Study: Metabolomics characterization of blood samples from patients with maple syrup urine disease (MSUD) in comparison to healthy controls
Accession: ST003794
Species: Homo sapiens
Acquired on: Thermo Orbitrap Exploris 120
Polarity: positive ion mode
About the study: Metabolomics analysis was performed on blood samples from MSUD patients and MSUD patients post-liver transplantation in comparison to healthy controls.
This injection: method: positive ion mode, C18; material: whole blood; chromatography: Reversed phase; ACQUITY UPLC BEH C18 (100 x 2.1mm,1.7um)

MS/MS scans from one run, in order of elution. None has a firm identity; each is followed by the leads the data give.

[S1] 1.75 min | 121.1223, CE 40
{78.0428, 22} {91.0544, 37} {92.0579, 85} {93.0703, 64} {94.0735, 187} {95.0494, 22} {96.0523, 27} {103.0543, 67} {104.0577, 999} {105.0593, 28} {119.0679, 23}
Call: Unknown. The spectrum may be mixed.

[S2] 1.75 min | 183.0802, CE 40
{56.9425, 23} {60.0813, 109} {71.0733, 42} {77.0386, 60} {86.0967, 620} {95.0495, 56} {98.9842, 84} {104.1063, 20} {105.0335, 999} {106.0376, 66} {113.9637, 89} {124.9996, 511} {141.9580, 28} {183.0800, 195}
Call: Mass differences fit C6H6 to 105.0335. Small ions: 95.0495 C6H7O+, 86.0967 C5H12N+, 77.0386 C6H5+, 60.0813 C3H10N+. Often a marker: 86.0967 (leucine or isoleucine immonium); isomers are possible.

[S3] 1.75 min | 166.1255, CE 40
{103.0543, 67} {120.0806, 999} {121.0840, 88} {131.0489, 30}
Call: Unknown. The spectrum may be mixed.

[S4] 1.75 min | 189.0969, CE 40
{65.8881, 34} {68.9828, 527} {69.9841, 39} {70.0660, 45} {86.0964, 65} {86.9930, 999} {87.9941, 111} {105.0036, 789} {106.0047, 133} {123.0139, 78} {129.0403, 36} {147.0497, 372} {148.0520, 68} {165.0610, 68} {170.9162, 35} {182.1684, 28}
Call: Mass differences fit C3H6 to 147.0497.

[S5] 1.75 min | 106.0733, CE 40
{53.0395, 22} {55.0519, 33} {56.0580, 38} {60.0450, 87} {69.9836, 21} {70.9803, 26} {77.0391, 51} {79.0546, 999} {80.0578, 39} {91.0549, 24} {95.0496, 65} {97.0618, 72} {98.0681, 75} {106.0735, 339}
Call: Small ions: 60.0450 C2H6NO+. The spectrum may be mixed.

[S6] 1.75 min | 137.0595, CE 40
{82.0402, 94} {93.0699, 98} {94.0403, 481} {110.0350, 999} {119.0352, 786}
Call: Ion C8H9O2+, likely [M+H]+ of C8H8O2; structure open. The spectrum may be mixed.

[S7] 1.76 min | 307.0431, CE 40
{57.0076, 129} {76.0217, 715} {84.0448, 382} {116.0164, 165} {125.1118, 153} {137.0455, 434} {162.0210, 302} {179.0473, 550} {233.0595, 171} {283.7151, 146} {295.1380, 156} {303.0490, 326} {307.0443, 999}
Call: Small ions: 137.0455 C5H5N4O+, 84.0448 C4H6NO+. Often a marker: 84.0448 (glutamate or glutamine fragment); isomers are possible.

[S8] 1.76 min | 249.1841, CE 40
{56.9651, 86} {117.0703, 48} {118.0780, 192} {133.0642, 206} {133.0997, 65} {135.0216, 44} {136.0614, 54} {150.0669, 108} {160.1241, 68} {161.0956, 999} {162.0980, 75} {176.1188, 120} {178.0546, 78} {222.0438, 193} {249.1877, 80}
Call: Best ion formula, uncertain: C16H25O2+. This spectrum alone may not be enough to confirm it. Estimated probability 0.62.
